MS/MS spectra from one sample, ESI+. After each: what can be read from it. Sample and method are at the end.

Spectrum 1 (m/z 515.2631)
#1 mz 83.0510 abund 100
#2 mz 149.0952 abund 16 C10H13O+
#3 mz 161.0955 abund 38 C11H13O+
#4 mz 173.0944 abund 14 C12H13O+
#5 mz 187.1106 abund 18 C13H15O+
#6 mz 225.1261 abund 18 C16H17O+
#7 mz 229.1568 abund 17 C16H21O+
#8 mz 239.1416 abund 18 C17H19O+
#9 mz 249.1617 abund 19 C19H21+
#10 mz 253.1568 abund 17 C18H21O+
#11 mz 267.1731 abund 69 C19H23O+
#12 mz 268.1757 abund 15
#13 mz 277.1573 abund 30 C20H21O+
#14 mz 285.1830 abund 26 C19H25O2+
#15 mz 295.1678 abund 97 C20H23O2+
#16 mz 296.1708 abund 22
#17 mz 313.1783 abund 67 C20H25O3+
#18 mz 314.1805 abund 16
#19 mz 355.1894 abund 30 C22H27O4+
#20 mz 373.1992 abund 20 C22H29O5+
#21 mz 415.2101 abund 16 C24H31O6+
#22 mz 515.2643 abund 95 C29H39O8+ (precursor)
Call: Best ion formula, uncertain: C29H39O8+. Likely class: Prenol lipids. Elutes at 2.3 min.

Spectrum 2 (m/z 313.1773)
#1 mz 109.1009 abund 23 C8H13+
#2 mz 121.1017 abund 10 C9H13+
#3 mz 134.0930 abund 10
#4 mz 136.1126 abund 8
#5 mz 147.0796 abund 13 C10H11O+
#6 mz 149.0577 abund 9 C9H9O2+
#7 mz 155.1076 abund 11 C9H15O2+
#8 mz 164.1065 abund 8
#9 mz 177.0896 abund 15 C11H13O2+
#10 mz 180.0999 abund 13
#11 mz 182.1149 abund 50
#12 mz 183.1141 abund 9
#13 mz 200.1257 abund 26
#14 mz 213.1226 abund 14
#15 mz 225.1263 abund 14 C16H17O+ (loss of C4H8O2)
#16 mz 239.1747 abund 11
#17 mz 249.1616 abund 16 C19H21+ (loss of CH2O2 + H2O)
#18 mz 256.1882 abund 27
#19 mz 267.1749 abund 34 C19H23O+ (loss of CH2O2)
#20 mz 277.1568 abund 14 C20H21O+ (loss of 2 H2O)
#21 mz 295.1657 abund 27 C20H23O2+ (loss of H2O)
#22 mz 313.1761 abund 100 C20H25O3+ (precursor)
Call: Best ion formula, uncertain: C20H25O3+. This scan alone may not settle the call. Elutes at 2.4 min.

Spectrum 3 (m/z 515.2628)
#1 mz 83.0512 abund 100
#2 mz 161.0955 abund 36 C11H13O+
#3 mz 173.0950 abund 14 C12H13O+
#4 mz 187.1105 abund 18 C13H15O+
#5 mz 211.1105 abund 14 C15H15O+
#6 mz 225.1262 abund 16 C16H17O+
#7 mz 229.1565 abund 13 C16H21O+
#8 mz 239.1419 abund 20 C17H19O+
#9 mz 249.1623 abund 20 C19H21+
#10 mz 253.1570 abund 15 C18H21O+
#11 mz 267.1732 abund 66 C19H23O+
#12 mz 268.1753 abund 14
#13 mz 277.1570 abund 26 C20H21O+
#14 mz 285.1836 abund 26 C19H25O2+
#15 mz 295.1676 abund 88 C20H23O2+
#16 mz 296.1707 abund 19
#17 mz 313.1788 abund 61 C20H25O3+
#18 mz 314.1810 abund 15
#19 mz 355.1890 abund 30 C22H27O4+
#20 mz 373.2004 abund 17 C22H29O5+
#21 mz 415.2106 abund 14 C24H31O6+
#22 mz 515.2647 abund 90 C29H39O8+ (precursor)
Call: Best ion formula, uncertain: C29H39O8+. Likely class: Prenol lipids. Elutes at 2.4 min.

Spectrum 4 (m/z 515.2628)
#1 mz 83.0512 abund 88
#2 mz 149.0954 abund 13 C10H13O+
#3 mz 161.0951 abund 40 C11H13O+
#4 mz 173.0952 abund 16 C12H13O+
#5 mz 187.1102 abund 19 C13H15O+
#6 mz 211.1097 abund 16 C15H15O+
#7 mz 225.1259 abund 17 C16H17O+
#8 mz 239.1414 abund 17 C17H19O+
#9 mz 249.1622 abund 20 C19H21+
#10 mz 253.1565 abund 15 C18H21O+
#11 mz 267.1732 abund 66 C19H23O+
#12 mz 268.1754 abund 16
#13 mz 277.1574 abund 28 C20H21O+
#14 mz 285.1833 abund 28 C19H25O2+
#15 mz 295.1681 abund 100 C20H23O2+
#16 mz 296.1709 abund 22
#17 mz 313.1790 abund 65 C20H25O3+
#18 mz 314.1808 abund 15
#19 mz 355.1892 abund 30 C22H27O4+
#20 mz 373.1992 abund 19 C22H29O5+
#21 mz 415.2105 abund 14 C24H31O6+
#22 mz 515.2644 abund 96 C29H39O8+ (precursor)
Call: Best ion formula, uncertain: C29H39O8+. Likely class: Prenol lipids. Elutes at 2.4 min.

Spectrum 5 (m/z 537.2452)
#1 mz 105.0340 abund 100 C7H5O+
#2 mz 135.0795 abund 9
#3 mz 161.0951 abund 21
#4 mz 187.1098 abund 10
#5 mz 209.1315 abund 8
#6 mz 211.1103 abund 8
#7 mz 225.1264 abund 8
#8 mz 239.1398 abund 14
#9 mz 239.1757 abund 10
#10 mz 249.1613 abund 13
#11 mz 253.1581 abund 9
#12 mz 267.1732 abund 34
#13 mz 277.1559 abund 17
#14 mz 285.1830 abund 12
#15 mz 295.1685 abund 43
#16 mz 296.1693 abund 12
#17 mz 313.1799 abund 31
#18 mz 314.1825 abund 9
#19 mz 355.1878 abund 18
#20 mz 373.2030 abund 9 C22H29O5+
#21 mz 415.2070 abund 10
#22 mz 537.2479 abund 40 C29H38NaO8+ (precursor)
Call: Best ion formula, uncertain: C29H38NaO8+. This ion alone may not settle the call. Elutes at 2.4 min.

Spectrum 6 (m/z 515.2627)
#1 mz 83.0511 abund 99
#2 mz 161.0954 abund 41 C11H13O+
#3 mz 173.0948 abund 15 C12H13O+
#4 mz 187.1105 abund 19 C13H15O+
#5 mz 225.1256 abund 18 C16H17O+
#6 mz 229.1576 abund 15 C16H21O+
#7 mz 239.1414 abund 20 C17H19O+
#8 mz 239.1770 abund 14 C18H23+
#9 mz 249.1622 abund 22 C19H21+
#10 mz 253.1566 abund 17 C18H21O+
#11 mz 267.1733 abund 73 C19H23O+
#12 mz 268.1756 abund 15
#13 mz 277.1566 abund 30 C20H21O+
#14 mz 285.1831 abund 30 C19H25O2+
#15 mz 295.1682 abund 100 C20H23O2+
#16 mz 296.1704 abund 24
#17 mz 313.1780 abund 72 C20H25O3+
#18 mz 314.1816 abund 16
#19 mz 355.1881 abund 30 C22H27O4+
#20 mz 373.1999 abund 19 C22H29O5+
#21 mz 415.2089 abund 16 C24H31O6+
#22 mz 515.2641 abund 100 C29H39O8+ (precursor)
Call: Best ion formula, uncertain: C29H39O8+. Likely class: Prenol lipids. Elutes at 2.4 min.

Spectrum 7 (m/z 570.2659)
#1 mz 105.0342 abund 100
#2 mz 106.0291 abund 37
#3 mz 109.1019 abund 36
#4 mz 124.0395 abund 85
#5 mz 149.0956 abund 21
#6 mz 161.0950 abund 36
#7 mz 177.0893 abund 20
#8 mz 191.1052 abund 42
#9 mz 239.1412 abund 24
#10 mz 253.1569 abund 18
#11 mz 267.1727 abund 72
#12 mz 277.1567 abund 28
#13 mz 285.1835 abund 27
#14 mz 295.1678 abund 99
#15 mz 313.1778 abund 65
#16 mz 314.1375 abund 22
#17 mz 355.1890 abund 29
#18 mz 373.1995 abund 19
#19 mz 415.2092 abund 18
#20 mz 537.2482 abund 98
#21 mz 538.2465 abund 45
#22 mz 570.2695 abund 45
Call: Fragments with one fitting formula: 109.1019 C8H13+. Formula candidates: C24H45NO12P+ (score 0.12, explains 100%). Elutes at 2.4 min.

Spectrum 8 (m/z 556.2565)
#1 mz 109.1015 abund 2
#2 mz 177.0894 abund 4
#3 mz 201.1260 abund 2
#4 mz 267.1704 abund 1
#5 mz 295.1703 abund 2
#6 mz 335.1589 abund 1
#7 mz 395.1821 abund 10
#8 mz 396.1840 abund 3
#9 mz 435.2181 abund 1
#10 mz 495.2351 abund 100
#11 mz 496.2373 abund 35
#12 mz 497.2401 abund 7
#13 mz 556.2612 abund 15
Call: Formula candidates: C30H38NO9+ (score 0.19, explains 97%). Elutes at 2.4 min.

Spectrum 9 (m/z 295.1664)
#1 mz 107.0492 abund 21 C7H7O+
#2 mz 149.0573 abund 18
#3 mz 159.0806 abund 15 C11H11O+
#4 mz 167.0745 abund 47
#5 mz 183.1178 abund 20 C14H15+
#6 mz 195.1122 abund 16
#7 mz 197.1298 abund 17 C15H17+ (loss of C5H6O2)
#8 mz 211.1104 abund 17 C15H15O+ (loss of C5H8O)
#9 mz 223.1409 abund 16
#10 mz 225.1261 abund 48 C16H17O+ (loss of C4H6O)
#11 mz 225.1603 abund 21
#12 mz 235.1436 abund 19
#13 mz 239.1024 abund 18
#14 mz 239.1435 abund 21 C17H19O+ (loss of C3H4O)
#15 mz 239.1759 abund 19
#16 mz 249.1621 abund 65 C19H21+ (loss of CH2O2)
#17 mz 251.1737 abund 16
#18 mz 253.1606 abund 33 C18H21O+ (loss of C2H2O)
#19 mz 267.1728 abund 68 C19H23O+ (loss of CO)
#20 mz 277.1655 abund 52
#21 mz 277.2051 abund 17
#22 mz 295.1667 abund 100 C20H23O2+ (precursor)
Call: Composition C20H23O2+; not identified further. This scan alone may not settle the call. Elutes at 2.5 min.

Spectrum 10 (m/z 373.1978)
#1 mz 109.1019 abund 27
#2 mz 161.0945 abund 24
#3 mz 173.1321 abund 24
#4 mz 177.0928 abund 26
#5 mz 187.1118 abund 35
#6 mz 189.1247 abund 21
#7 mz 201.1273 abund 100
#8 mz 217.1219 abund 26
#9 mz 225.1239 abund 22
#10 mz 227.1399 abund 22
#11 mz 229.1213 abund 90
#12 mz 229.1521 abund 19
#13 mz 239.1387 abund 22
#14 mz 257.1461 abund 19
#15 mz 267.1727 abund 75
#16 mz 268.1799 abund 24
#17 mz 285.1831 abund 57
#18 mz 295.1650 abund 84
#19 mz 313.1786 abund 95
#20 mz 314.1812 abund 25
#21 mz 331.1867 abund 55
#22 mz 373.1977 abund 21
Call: Mass differences fit C2H2O to 331.1867, C2H4O2 to 313.1786, C6H10O4 to 227.1399. Fragments with one fitting formula: 109.1019 C8H13+. Formula candidates: C17H29N2O7+ (score 0.14, explains 96%). Elutes at 2.5 min.

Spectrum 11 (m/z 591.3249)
#1 mz 83.0511 abund 72
#2 mz 109.1017 abund 41 C8H13+
#3 mz 161.0943 abund 25 C11H13O+
#4 mz 173.0940 abund 15 C12H13O+
#5 mz 177.0880 abund 35 C6H13N2O4+
#6 mz 201.1269 abund 59 C14H17O+
#7 mz 225.1266 abund 15 C16H17O+
#8 mz 229.1218 abund 32 C15H17O2+
#9 mz 229.1588 abund 16 C16H21O+
#10 mz 239.1427 abund 18 C17H19O+
#11 mz 253.1540 abund 21 C13H21N2O3+
#12 mz 267.1711 abund 72
#13 mz 277.1592 abund 29 C20H21O+
#14 mz 285.1861 abund 21 C19H25O2+
#15 mz 295.1665 abund 86
#16 mz 296.1746 abund 14
#17 mz 313.1769 abund 73
#18 mz 355.1870 abund 21
#19 mz 373.1964 abund 16
#20 mz 473.2520 abund 14
#21 mz 515.2625 abund 100 C29H39O8+ (loss of C2H8N2O)
#22 mz 516.2657 abund 14
Call: Best ion formula, uncertain: C31H47N2O9+. This ion alone may not settle the call. Elutes at 2.5 min.

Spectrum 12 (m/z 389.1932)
#1 mz 109.0643 abund 22 C7H9O+
#2 mz 121.1024 abund 23 C9H13+
#3 mz 123.0780 abund 25 C6H12NaO+
#4 mz 125.0605 abund 18 C7H9O2+
#5 mz 149.0227 abund 84 C8H5O3+
#6 mz 149.0935 abund 24 C8H14NaO+
#7 mz 151.0775 abund 19
#8 mz 167.0303 abund 35 C6H8NaO4+
#9 mz 173.0952 abund 18
#10 mz 203.1073 abund 22 C13H15O2+
#11 mz 209.1342 abund 24 C16H17+
#12 mz 227.1381 abund 24 C14H20NaO+
#13 mz 229.1209 abund 27
#14 mz 231.1004 abund 37
#15 mz 231.1414 abund 21
#16 mz 255.1339 abund 21 C15H20NaO2+
#17 mz 283.1615 abund 31
#18 mz 291.1212 abund 35
#19 mz 293.1557 abund 18 C20H21O2+ (loss of H9NaO4)
#20 mz 311.1588 abund 17 C18H24NaO3+ (loss of C2H6O3)
#21 mz 329.1683 abund 18 C18H26NaO4+ (loss of C2H4O2)
#22 mz 389.1928 abund 100 C20H30NaO6+ (precursor)
Call: Best ion formula, uncertain: C20H30NaO6+. Elutes at 2.5 min.

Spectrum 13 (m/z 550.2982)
#1 mz 83.0510 abund 35
#2 mz 161.0956 abund 21 C11H13O+
#3 mz 187.1103 abund 9 C13H15O+
#4 mz 225.1262 abund 11 C16H17O+
#5 mz 229.1572 abund 11 C16H21O+
#6 mz 239.1417 abund 12 C17H19O+
#7 mz 249.1621 abund 11 C19H21+
#8 mz 267.1732 abund 45 C19H23O+
#9 mz 277.1577 abund 17 C20H21O+
#10 mz 285.1835 abund 24 C19H25O2+
#11 mz 295.1682 abund 63 C20H23O2+
#12 mz 296.1717 abund 12
#13 mz 313.1785 abund 56 C20H25O3+
#14 mz 314.1813 abund 9
#15 mz 331.1891 abund 10 C20H27O4+
#16 mz 355.1888 abund 21 C22H27O4+
#17 mz 373.1996 abund 21 C22H29O5+
#18 mz 415.2101 abund 14 C24H31O6+
#19 mz 475.2324 abund 51 C26H35O8+ (loss of C3H9NO)
#20 mz 476.2367 abund 8
#21 mz 515.2650 abund 100 C29H39O8+ (loss of H2O + NH3)
#22 mz 516.2665 abund 31
Call: [M+NH4]+ of C29H40O9; a weak lead is CC=C(C)C(=O)OC1C(C)=CC23OC2(CC(C)C3OC(C)=O)C(=O)C(C)C(OC(C)=O)C2C(C1O)C2(C)C or something close to it. Likely class: Prenol lipids. Elutes at 2.5 min.
Chance of each structure for C29H40O9 [M+NH4]+: CC=C(C)C(=O)OC1C(C)=CC23OC2(CC(C)C3OC(C)=O)C(=O)C(C)C(OC(C)=O)C2C(C1O)C2(C)C 0.11; CC=C(C)C(=O)OC1C(O)C(C)=CC23OC2(CC(C)C3OC(C)=O)C(=O)C(C)C(OC(C)=O)C2C1C2(C)C 0.06; other 0.83

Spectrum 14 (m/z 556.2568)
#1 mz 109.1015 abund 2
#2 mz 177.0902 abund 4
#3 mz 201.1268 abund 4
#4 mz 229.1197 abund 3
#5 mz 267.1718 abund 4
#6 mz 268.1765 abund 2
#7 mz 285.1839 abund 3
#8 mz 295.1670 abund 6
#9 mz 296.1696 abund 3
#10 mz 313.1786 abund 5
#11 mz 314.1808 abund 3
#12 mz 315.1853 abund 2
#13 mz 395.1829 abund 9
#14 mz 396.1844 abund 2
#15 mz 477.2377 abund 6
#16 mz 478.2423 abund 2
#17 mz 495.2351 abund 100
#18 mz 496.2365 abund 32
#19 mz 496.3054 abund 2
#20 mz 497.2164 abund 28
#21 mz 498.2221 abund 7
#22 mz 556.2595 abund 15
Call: Formula candidates: C27H42NO9S+ (score 0.11, explains 97%); C30H38NO9+ (score 0.09, explains 97%). Elutes at 2.5 min.

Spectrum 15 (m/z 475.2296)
#1 mz 109.0999 abund 11 C8H13+
#2 mz 133.1012 abund 13 C10H13+
#3 mz 161.0950 abund 25 C11H13O+
#4 mz 175.0746 abund 11 C11H11O2+
#5 mz 177.0893 abund 21 C11H13O2+
#6 mz 225.1248 abund 13 C16H17O+
#7 mz 227.1399 abund 12 C16H19O+
#8 mz 229.1567 abund 12 C16H21O+
#9 mz 239.1415 abund 15 C17H19O+
#10 mz 267.1724 abund 60 C19H23O+
#11 mz 277.1556 abund 18 C20H21O+
#12 mz 285.1812 abund 26 C19H25O2+
#13 mz 295.1660 abund 100 C20H23O2+
#14 mz 296.1729 abund 18
#15 mz 313.1787 abund 60 C20H25O3+
#16 mz 314.1757 abund 22
#17 mz 355.1889 abund 18 C22H27O4+
#18 mz 357.1833 abund 39 C25H25O2+
#19 mz 373.2000 abund 27 C22H29O5+
#20 mz 415.2100 abund 13 C24H31O6+ (loss of C2H4O2)
#21 mz 457.2357 abund 27
#22 mz 475.2292 abund 56 C26H35O8+ (precursor)
Call: Best ion formula, uncertain: C26H35O8+. Elutes at 2.6 min.

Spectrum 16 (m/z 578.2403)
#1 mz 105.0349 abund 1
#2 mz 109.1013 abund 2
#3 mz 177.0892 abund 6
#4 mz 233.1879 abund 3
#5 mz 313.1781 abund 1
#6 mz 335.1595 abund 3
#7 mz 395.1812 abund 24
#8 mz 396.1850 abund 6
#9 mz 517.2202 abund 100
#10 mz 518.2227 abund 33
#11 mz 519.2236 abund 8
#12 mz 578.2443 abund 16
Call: Formula candidates: C32H36NO9+ (score 0.08, explains 100%). Elutes at 2.6 min.

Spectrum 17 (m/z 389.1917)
#1 mz 107.0863 abund 15 C8H11+
#2 mz 121.1025 abund 12 C9H13+
#3 mz 125.0599 abund 17 C7H9O2+
#4 mz 135.0829 abund 16
#5 mz 149.0223 abund 100 C8H5O3+
#6 mz 149.0953 abund 27 C10H13O+
#7 mz 151.0738 abund 12 C9H11O2+
#8 mz 161.0952 abund 24 C11H13O+
#9 mz 167.0308 abund 16
#10 mz 177.0907 abund 13 C11H13O2+
#11 mz 179.0642 abund 13
#12 mz 181.0952 abund 12
#13 mz 189.0899 abund 11 C12H13O2+
#14 mz 207.0612 abund 15
#15 mz 231.0994 abund 21 C14H15O3+
#16 mz 231.1345 abund 14
#17 mz 241.1182 abund 17
#18 mz 283.1707 abund 17 C19H23O2+
#19 mz 291.1178 abund 30
#20 mz 311.1617 abund 26 C20H23O3+ (loss of C2H6O3)
#21 mz 329.1781 abund 18
#22 mz 389.1906 abund 99 C22H29O6+ (precursor)
Call: Best ion formula, uncertain: C22H29O6+. This scan alone may not settle the call. Elutes at 2.6 min.

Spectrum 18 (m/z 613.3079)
#1 mz 105.0346 abund 100 C7H5O+
#2 mz 109.1035 abund 19
#3 mz 124.0387 abund 51 C6H6NO2+
#4 mz 149.0977 abund 10 C10H13O+
#5 mz 161.0934 abund 14 C6H13N2O3+
#6 mz 177.0904 abund 28 C11H13O2+
#7 mz 187.1113 abund 11 C13H15O+
#8 mz 201.1277 abund 42 C14H17O+
#9 mz 225.1603 abund 12 C12H21N2O2+
#10 mz 227.1452 abund 16 C16H19O+
#11 mz 229.1214 abund 10 C15H17O2+
#12 mz 229.1562 abund 10
#13 mz 239.1358 abund 16
#14 mz 239.1820 abund 10
#15 mz 267.1759 abund 32 C19H23O+
#16 mz 277.1544 abund 15 C15H21N2O3+
#17 mz 285.1833 abund 26
#18 mz 295.1672 abund 43
#19 mz 313.1794 abund 40 C20H25O3+
#20 mz 355.1874 abund 9
#21 mz 495.2338 abund 13
#22 mz 537.2477 abund 28 C31H37O8+ (loss of C2H8N2O)
Call: Best ion formula, uncertain: C33H45N2O9+. This ion alone may not settle the call. Elutes at 2.6 min.

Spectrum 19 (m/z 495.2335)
#1 mz 105.0345 abund 100 C7H5O+
#2 mz 109.1014 abund 35 C8H13+
#3 mz 135.0804 abund 8 C9H11O+
#4 mz 177.0897 abund 72 C11H13O2+
#5 mz 201.1306 abund 13
#6 mz 213.1272 abund 8 C15H17O+
#7 mz 217.1195 abund 7 C14H17O2+
#8 mz 229.1213 abund 14 C15H17O2+
#9 mz 233.1871 abund 8 C16H25O+
#10 mz 239.1395 abund 7
#11 mz 257.1938 abund 8
#12 mz 267.1735 abund 34 C19H23O+
#13 mz 277.1570 abund 15 C20H21O+
#14 mz 285.1827 abund 42 C19H25O2+
#15 mz 286.1825 abund 8
#16 mz 295.1697 abund 37 C20H23O2+
#17 mz 296.1703 abund 17
#18 mz 313.1773 abund 84 C20H25O3+
#19 mz 314.1811 abund 23
#20 mz 331.1883 abund 17 C20H27O4+
#21 mz 373.2023 abund 24 C22H29O5+
#22 mz 495.2394 abund 16 C29H35O7+ (precursor)
Call: Best ion formula, uncertain: C29H35O7+. This ion alone may not settle the call. Elutes at 2.7 min.

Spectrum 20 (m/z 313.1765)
#1 mz 105.0693 abund 10 C8H9+
#2 mz 143.0823 abund 6
#3 mz 171.1153 abund 7 C13H15+
#4 mz 177.0904 abund 7 C11H13O2+
#5 mz 183.1214 abund 6
#6 mz 185.1304 abund 8 C14H17+
#7 mz 187.1112 abund 6 C13H15O+
#8 mz 191.1054 abund 7 C12H15O2+
#9 mz 197.1293 abund 7
#10 mz 207.1141 abund 8 C16H15+
#11 mz 211.1095 abund 7 C15H15O+
#12 mz 213.1253 abund 10 C15H17O+
#13 mz 217.1221 abund 14 C14H17O2+ (loss of C6H8O)
#14 mz 227.1385 abund 7
#15 mz 239.1433 abund 6 C17H19O+ (loss of C3H6O2)
#16 mz 249.1611 abund 7 C19H21+ (loss of CH2O2 + H2O)
#17 mz 267.1719 abund 31 C19H23O+ (loss of CH2O2)
#18 mz 277.1521 abund 8
#19 mz 285.1828 abund 14 C19H25O2+ (loss of CO)
#20 mz 295.1671 abund 21 C20H23O2+ (loss of H2O)
#21 mz 296.1720 abund 8
#22 mz 313.1765 abund 100 C20H25O3+ (precursor)
Call: Best ion formula, uncertain: C20H25O3+. This scan alone may not settle the call. Elutes at 2.7 min.

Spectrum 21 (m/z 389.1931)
#1 mz 109.0627 abund 9 C7H9O+
#2 mz 121.1001 abund 15 C9H13+
#3 mz 125.0587 abund 13 C7H9O2+
#4 mz 137.0942 abund 9 C9H13O+
#5 mz 149.0232 abund 23 C8H5O3+
#6 mz 149.0968 abund 21 C10H13O+
#7 mz 151.0754 abund 9 C9H11O2+
#8 mz 157.1011 abund 10 C12H13+
#9 mz 161.0924 abund 13
#10 mz 167.0315 abund 10
#11 mz 179.0720 abund 14 C10H11O3+
#12 mz 203.1042 abund 10 C13H15O2+
#13 mz 209.1276 abund 9
#14 mz 213.1264 abund 10 C15H17O+
#15 mz 217.1198 abund 9 C14H17O2+
#16 mz 227.1415 abund 10 C16H19O+
#17 mz 231.1001 abund 31 C14H15O3+
#18 mz 241.1165 abund 9
#19 mz 283.1666 abund 15 C19H23O2+
#20 mz 291.1205 abund 25 C16H19O5+ (loss of C6H10O)
#21 mz 329.1715 abund 18 C20H25O4+ (loss of C2H4O2)
#22 mz 389.1932 abund 100 C22H29O6+ (precursor)
Call: Likely formula C22H28O6 ([M+H]+, ion C22H29O6+). Elutes at 2.7 min.

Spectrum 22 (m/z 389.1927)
#1 mz 93.0713 abund 12 C7H9+
#2 mz 121.1011 abund 18 C9H13+
#3 mz 125.0593 abund 13 C7H9O2+
#4 mz 135.0797 abund 11 C9H11O+
#5 mz 149.0235 abund 32 C8H5O3+
#6 mz 149.0925 abund 15
#7 mz 167.0345 abund 12 C8H7O4+
#8 mz 173.0918 abund 12
#9 mz 177.0903 abund 11 C11H13O2+
#10 mz 181.0862 abund 16 C10H13O3+
#11 mz 203.1055 abund 14 C13H15O2+
#12 mz 205.1227 abund 13 C13H17O2+
#13 mz 227.1420 abund 15 C16H19O+
#14 mz 231.1006 abund 36 C14H15O3+
#15 mz 255.1723 abund 12 C18H23O+
#16 mz 265.1553 abund 13 C19H21O+
#17 mz 269.1514 abund 11 C18H21O2+
#18 mz 283.1669 abund 18 C19H23O2+
#19 mz 291.1201 abund 23 C16H19O5+ (loss of C6H10O)
#20 mz 301.1797 abund 12 C19H25O3+ (loss of C3H4O3)
#21 mz 329.1674 abund 24
#22 mz 389.1965 abund 100 C22H29O6+ (precursor)
Call: Best ion formula, uncertain: C22H29O6+. Likely class: Prenol lipids. This scan alone may not settle the call. Elutes at 2.7 min.

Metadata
Source given for the study: eudicotyledons
Mass spectrometer: Maxis II q-TOF
Preparation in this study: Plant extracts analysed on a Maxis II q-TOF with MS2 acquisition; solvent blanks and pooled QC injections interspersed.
Dataset: Various plant parts
Accession: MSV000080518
